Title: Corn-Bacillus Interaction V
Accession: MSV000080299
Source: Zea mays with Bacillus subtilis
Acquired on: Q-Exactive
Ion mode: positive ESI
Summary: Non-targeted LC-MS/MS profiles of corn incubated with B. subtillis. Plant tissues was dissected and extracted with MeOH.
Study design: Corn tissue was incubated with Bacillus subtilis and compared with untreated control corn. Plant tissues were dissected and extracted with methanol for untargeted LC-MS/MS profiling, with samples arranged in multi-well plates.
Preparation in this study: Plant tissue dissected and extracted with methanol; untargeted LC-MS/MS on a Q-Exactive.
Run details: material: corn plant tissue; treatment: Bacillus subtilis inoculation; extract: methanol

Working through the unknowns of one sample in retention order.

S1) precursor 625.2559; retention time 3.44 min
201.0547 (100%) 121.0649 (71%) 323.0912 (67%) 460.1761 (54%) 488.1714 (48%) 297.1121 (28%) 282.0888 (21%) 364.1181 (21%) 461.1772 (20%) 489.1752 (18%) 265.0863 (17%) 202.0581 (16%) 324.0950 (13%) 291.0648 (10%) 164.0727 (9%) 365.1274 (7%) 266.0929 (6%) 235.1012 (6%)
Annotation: [M+H]+ of C36H36N2O8; a weak lead is Cannabisin D, COc1cc(C2c3cc(O)c(OC)cc3C=C(C(=O)NCCc3ccc(O)cc3)C2C(=O)NCCc2ccc(O)cc2)ccc1O or something close to it.
Candidates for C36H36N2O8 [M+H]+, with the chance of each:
- Cannabisin D, COc1cc(C2c3cc(O)c(OC)cc3C=C(C(=O)NCCc3ccc(O)cc3)C2C(=O)NCCc2ccc(O)cc2)ccc1O: 32%
- COc1cc(C2c3cc(O)c(OC)cc3C(=CC(=O)NCCc3ccc(O)cc3)C2C(=O)NCCc2ccc(O)cc2)ccc1O: 8%
- Grossamide or its isomer, COc1cc(C2Oc3c(OC)cc(C=CC(=O)NCCc4ccc(O)cc4)cc3C2C(=O)NCCc2ccc(O)cc2)ccc1O: 6%
- Heliotropamide, COc1cc(C=C2C(=O)N(CCc3ccc(O)cc3)C(c3ccc(O)c(OC)c3)C2C(=O)NCCc2ccc(O)cc2)ccc1O: 3%
- COc1cc(C=C(C(=O)NCCc2ccc(O)cc2)C(=Cc2ccc(O)c(OC)c2)C(=O)NCCc2ccc(O)cc2)ccc1O: 3%
- not listed: 48%
Fragment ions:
- m/z 121.0649 C8H9O+
- m/z 201.0547 C12H9O3+
- m/z 265.0863 C17H13O3+
- m/z 282.0888 C17H14O4+•
- m/z 291.0648 C18H11O4+
- m/z 297.1121 C18H17O4+
- m/z 323.0912 C19H15O5+
- m/z 364.1181 C21H18NO5+
- m/z 365.1274 C24H17N2O2+
- m/z 460.1761 C27H26NO6+
- m/z 488.1714 C28H26NO7+

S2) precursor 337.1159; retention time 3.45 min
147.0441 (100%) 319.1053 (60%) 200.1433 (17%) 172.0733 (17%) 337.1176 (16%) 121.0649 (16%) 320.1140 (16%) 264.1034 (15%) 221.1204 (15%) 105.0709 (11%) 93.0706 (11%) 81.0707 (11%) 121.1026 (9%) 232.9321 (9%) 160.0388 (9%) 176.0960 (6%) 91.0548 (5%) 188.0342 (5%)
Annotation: Ion C17H18N2NaO4+, likely [M+Na]+ of C17H18N2O4; structure open. This scan alone may not settle the call.
Fragment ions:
- m/z 81.0707 C6H9+
- m/z 91.0548 C7H7+
- m/z 93.0706 C7H9+
- m/z 105.0709 C8H9+
- m/z 121.0649 C8H9O+
- m/z 147.0441 C9H7O2+
- m/z 160.0388 C9H6NO2+
- m/z 172.0733 C9H11NNaO+
- m/z 188.0342 C10H6NO3+
- m/z 200.1433 C14H18N+
- m/z 221.1204 C16H15N+•
- m/z 264.1034 C17H14NO2+
- m/z 319.1053 C17H16N2NaO3+
- m/z 320.1140 C17H17N2NaO3+•
- m/z 337.1176 C17H18N2NaO4+ (precursor)

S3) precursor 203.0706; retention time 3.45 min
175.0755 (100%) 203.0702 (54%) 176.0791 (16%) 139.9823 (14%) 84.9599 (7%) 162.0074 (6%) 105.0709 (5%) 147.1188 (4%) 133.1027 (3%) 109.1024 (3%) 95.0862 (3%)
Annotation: Best ion formula, uncertain: C12H11O3+.
Fragment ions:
- m/z 105.0709 C8H9+
- m/z 175.0755 C11H11O2+
- m/z 203.0702 C12H11O3+ (precursor)

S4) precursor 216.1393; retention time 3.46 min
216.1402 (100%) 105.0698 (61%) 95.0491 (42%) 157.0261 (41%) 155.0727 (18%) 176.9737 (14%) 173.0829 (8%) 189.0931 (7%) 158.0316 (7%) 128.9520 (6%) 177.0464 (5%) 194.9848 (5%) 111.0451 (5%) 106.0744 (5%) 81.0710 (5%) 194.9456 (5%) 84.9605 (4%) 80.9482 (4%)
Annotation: Fragments with one fitting formula: 105.0698 C8H9+, 81.0710 C6H9+. Formula: undetermined. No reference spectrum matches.

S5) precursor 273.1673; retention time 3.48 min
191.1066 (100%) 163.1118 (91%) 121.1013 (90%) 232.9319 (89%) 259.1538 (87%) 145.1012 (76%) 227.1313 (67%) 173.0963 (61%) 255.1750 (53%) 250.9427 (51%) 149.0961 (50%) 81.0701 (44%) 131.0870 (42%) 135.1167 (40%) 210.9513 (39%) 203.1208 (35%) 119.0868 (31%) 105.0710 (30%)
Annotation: Ion C14H25O5+, likely [M+H]+ of C14H24O5; structure open.
Fragment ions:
- m/z 81.0701 C6H9+
- m/z 105.0710 C8H9+
- m/z 121.1013 C9H13+
- m/z 135.1167 C10H15+
- m/z 145.1012 C11H13+
- m/z 149.0961 C10H13O+
- m/z 163.1118 C11H15O+
- m/z 173.0963 C12H13O+
- m/z 191.1066 C12H15O2+
- m/z 259.1538 C13H23O5+

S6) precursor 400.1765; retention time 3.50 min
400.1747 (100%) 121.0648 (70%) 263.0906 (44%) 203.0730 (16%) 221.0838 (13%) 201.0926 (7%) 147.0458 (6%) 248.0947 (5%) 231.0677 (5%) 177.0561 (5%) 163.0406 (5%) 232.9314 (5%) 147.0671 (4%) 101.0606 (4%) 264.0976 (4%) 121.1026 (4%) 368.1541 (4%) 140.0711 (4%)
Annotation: Fragments with one fitting formula: 140.0711 C7H10NO2+, 101.0606 C5H9O2+. Formula: undetermined. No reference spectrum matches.

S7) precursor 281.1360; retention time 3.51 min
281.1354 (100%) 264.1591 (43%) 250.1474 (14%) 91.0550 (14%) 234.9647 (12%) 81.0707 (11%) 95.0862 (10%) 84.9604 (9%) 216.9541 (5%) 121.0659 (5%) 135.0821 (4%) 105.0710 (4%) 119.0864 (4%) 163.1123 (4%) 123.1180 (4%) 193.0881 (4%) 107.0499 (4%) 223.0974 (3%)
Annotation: The ion is C13H22NaO5+. This scan alone may not settle the call.

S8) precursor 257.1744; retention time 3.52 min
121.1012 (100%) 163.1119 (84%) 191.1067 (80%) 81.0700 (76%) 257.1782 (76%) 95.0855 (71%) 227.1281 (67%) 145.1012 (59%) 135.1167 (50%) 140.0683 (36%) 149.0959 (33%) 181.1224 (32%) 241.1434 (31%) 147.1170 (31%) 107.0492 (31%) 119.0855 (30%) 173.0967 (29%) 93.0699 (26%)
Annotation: Formula candidates: C14H25O4+ 0.56. Top candidate: [M+H]+ of C14H24O4. Assuming C14H25O4+: peaks explained: 241.1434 C13H21O4+, 227.1281 C12H19O4+, 191.1067 C12H15O2+, 181.1224 C11H17O2+, 173.0967 C12H13O+, 163.1119 C11H15O+, 147.1170 C11H15+, 145.1012 C11H13+, 135.1167 C10H15+, 121.1012 C9H13+, 119.0855 C9H11+, 107.0492 C7H7O+, 95.0855 C7H11+, 93.0699 C7H9+, 81.0700 C6H9+. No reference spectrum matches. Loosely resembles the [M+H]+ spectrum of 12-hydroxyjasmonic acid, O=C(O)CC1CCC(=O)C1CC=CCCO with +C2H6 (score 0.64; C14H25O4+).

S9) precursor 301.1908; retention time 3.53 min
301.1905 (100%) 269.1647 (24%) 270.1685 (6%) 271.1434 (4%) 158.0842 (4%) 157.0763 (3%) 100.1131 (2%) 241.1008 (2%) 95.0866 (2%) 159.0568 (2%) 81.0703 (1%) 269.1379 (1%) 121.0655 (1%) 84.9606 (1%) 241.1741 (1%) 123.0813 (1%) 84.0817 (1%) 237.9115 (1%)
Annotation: Best ion formula, uncertain: C18H25N2O2+.
Fragment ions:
- m/z 81.0703 C6H9+
- m/z 95.0866 C7H11+
- m/z 100.1131 C6H14N+
- m/z 121.0655 C8H9O+
- m/z 157.0763 C10H9N2+
- m/z 158.0842 C10H10N2+•
- m/z 269.1647 C17H21N2O+
- m/z 271.1434 C16H19N2O2+
- m/z 301.1905 C18H25N2O2+ (precursor)

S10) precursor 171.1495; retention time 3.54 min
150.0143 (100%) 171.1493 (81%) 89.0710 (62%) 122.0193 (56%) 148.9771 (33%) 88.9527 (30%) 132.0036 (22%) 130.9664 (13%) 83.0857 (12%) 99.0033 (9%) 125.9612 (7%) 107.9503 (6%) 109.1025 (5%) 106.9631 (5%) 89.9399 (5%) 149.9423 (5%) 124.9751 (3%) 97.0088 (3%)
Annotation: Best ion formula, uncertain: C9H19N2O+. This spectrum alone may not be enough to confirm it. Much of the strong signal is not assigned to this ion.

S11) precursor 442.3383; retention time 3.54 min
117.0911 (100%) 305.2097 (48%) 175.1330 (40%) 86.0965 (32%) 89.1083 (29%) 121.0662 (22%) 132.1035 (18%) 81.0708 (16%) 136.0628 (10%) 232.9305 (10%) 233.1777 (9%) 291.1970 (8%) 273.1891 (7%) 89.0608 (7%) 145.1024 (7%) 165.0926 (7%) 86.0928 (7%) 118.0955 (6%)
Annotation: Best ion formula, uncertain: C21H48NO8+.
Fragment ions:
- m/z 81.0708 C6H9+
- m/z 89.0608 C4H9O2+
- m/z 117.0911 C6H13O2+
- m/z 175.1330 C9H19O3+

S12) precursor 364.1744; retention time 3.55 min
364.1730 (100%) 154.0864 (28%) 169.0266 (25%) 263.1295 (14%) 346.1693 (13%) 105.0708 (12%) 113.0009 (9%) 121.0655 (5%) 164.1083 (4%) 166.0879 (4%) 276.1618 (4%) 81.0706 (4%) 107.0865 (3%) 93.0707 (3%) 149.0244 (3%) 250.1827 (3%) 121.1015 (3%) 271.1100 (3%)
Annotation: Fragments with one fitting formula: 121.1015 C9H13+, 121.0655 C8H9O+, 107.0865 C8H11+, 105.0708 C8H9+, 93.0707 C7H9+, 81.0706 C6H9+. Formula: undetermined. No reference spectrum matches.

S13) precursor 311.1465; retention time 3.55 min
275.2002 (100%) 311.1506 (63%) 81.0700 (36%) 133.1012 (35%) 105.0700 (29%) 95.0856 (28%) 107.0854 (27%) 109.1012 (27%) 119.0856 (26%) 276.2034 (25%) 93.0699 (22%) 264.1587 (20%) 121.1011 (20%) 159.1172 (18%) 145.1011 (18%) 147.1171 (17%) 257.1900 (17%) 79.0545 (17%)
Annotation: Fragments with one fitting formula: 159.1172 C12H15+, 147.1171 C11H15+, 145.1011 C11H13+, 133.1012 C10H13+, 121.1011 C9H13+, 119.0856 C9H11+, 109.1012 C8H13+, 107.0854 C8H11+, 105.0700 C8H9+, 95.0856 C7H11+, 93.0699 C7H9+, 81.0700 C6H9+, 79.0545 C6H7+. Formula: undetermined. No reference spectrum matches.

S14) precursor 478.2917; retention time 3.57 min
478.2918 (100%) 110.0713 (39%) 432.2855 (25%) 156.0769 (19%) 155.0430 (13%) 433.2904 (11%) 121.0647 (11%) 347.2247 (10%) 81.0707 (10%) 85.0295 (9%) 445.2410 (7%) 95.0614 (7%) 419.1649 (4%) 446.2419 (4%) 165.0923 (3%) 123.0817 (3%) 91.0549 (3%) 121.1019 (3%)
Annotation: Losses from the precursor: CH2O2 to 432.2855. Fragments with one fitting formula: 121.1019 C9H13+, 95.0614 C5H7N2+, 91.0549 C7H7+, 85.0295 C4H5O2+, 81.0707 C6H9+. Formula: undetermined. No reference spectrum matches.

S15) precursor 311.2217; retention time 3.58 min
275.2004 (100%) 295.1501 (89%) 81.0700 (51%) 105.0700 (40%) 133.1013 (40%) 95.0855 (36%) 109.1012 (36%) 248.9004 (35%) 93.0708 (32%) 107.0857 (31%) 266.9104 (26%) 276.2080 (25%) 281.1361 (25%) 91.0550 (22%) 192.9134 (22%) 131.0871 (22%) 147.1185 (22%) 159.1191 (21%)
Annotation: The ion is C18H31O4+.

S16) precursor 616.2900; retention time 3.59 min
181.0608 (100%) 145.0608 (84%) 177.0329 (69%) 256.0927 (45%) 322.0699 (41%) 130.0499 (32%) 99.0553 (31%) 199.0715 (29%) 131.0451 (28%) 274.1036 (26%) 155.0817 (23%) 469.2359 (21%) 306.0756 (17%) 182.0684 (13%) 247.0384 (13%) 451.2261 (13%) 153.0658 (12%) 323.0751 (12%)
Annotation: Fragments with one fitting formula: 130.0499 C5H8NO3+, 99.0553 C4H7N2O+. Formula: undetermined. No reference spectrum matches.

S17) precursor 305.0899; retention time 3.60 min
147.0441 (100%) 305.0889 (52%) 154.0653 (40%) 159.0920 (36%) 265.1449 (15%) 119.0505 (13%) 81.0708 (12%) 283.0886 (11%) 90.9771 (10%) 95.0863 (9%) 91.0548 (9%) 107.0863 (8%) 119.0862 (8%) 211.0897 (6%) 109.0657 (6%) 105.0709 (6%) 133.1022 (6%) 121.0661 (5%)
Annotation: Tentatively bendazac, O=C(O)COc1nn(Cc2ccccc2)c2ccccc12 (C16H14N2O3, [M+Na]+). This scan alone may not settle the call.
Candidates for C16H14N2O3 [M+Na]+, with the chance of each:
- bendazac, O=C(O)COc1nn(Cc2ccccc2)c2ccccc12: 54%
- not listed: 46%
Fragment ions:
- m/z 81.0708 C6H9+
- m/z 91.0548 C7H7+
- m/z 105.0709 C8H9+
- m/z 107.0863 C8H11+
- m/z 109.0657 C7H9O+
- m/z 119.0862 C9H11+
- m/z 147.0441 C9H7O2+
- m/z 154.0653 C11H8N+
- m/z 159.0920 C10H11N2+
- m/z 305.0889 C16H14N2NaO3+ (precursor)

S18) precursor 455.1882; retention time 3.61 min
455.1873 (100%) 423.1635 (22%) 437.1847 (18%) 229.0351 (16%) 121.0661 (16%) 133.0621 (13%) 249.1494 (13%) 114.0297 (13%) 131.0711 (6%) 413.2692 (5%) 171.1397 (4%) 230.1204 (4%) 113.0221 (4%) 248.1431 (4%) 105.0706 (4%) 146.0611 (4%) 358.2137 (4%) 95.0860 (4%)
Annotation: Losses from the precursor: CH4O to 423.1635. Fragments with one fitting formula: 131.0711 C6H11O3+, 105.0706 C8H9+, 95.0860 C7H11+. Formula: undetermined. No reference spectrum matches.

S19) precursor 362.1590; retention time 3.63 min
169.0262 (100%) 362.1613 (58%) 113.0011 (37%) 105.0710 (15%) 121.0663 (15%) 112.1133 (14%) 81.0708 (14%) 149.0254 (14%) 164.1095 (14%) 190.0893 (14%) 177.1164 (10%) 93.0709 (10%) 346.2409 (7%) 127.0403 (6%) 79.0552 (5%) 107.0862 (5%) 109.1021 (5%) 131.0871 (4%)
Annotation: Fragments with one fitting formula: 93.0709 C7H9+, 81.0708 C6H9+. Formula: undetermined. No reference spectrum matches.

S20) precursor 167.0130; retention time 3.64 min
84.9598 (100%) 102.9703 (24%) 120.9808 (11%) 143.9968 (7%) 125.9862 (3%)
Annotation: Reads as inorganic or metal-containing ion.

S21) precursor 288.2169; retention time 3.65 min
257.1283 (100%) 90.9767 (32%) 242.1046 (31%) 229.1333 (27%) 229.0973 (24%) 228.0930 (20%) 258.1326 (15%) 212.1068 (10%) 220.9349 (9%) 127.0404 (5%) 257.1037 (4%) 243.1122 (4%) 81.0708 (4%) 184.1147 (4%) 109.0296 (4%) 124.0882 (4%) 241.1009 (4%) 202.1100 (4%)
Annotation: Best ion formula, uncertain: C15H30NO4+. This spectrum alone may not be enough to confirm it. Much of the strong signal is not assigned to this ion.

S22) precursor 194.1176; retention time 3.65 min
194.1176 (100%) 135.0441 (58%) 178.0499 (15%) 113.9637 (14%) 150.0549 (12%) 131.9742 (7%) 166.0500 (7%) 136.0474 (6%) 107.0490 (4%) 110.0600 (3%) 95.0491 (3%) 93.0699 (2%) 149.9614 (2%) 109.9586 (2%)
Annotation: Ion C11H16NO2+, likely [M+H]+ of C11H15NO2; structure open.
Fragment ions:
- m/z 95.0491 C6H7O+
- m/z 107.0490 C7H7O+
- m/z 110.0600 C6H8NO+
- m/z 135.0441 C8H7O2+
- m/z 150.0549 C8H8NO2+
- m/z 194.1176 C11H16NO2+ (precursor)

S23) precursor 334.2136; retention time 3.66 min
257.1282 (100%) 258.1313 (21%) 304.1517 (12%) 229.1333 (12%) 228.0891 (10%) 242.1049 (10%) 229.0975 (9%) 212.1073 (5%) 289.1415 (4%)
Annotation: Best ion formula, uncertain: C18H28N3O3+.
Fragment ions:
- m/z 229.1333 C14H17N2O+
- m/z 257.1282 C15H17N2O2+

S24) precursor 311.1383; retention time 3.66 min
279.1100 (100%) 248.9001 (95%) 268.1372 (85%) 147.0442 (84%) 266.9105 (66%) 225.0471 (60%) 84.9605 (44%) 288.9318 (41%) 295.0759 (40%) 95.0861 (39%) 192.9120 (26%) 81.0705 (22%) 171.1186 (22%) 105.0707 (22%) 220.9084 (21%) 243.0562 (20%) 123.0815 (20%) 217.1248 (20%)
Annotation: Best ion formula, uncertain: C16H20N2NaO3+. This ion alone may not settle the call.

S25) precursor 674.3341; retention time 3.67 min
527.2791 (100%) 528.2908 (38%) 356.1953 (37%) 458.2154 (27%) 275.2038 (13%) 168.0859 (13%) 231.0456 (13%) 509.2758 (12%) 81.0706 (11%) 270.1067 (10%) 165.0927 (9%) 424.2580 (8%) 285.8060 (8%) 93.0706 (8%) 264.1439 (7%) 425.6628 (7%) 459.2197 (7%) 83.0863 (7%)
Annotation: Fragments with one fitting formula: 93.0706 C7H9+, 83.0863 C6H11+, 81.0706 C6H9+. Formula: undetermined. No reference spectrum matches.
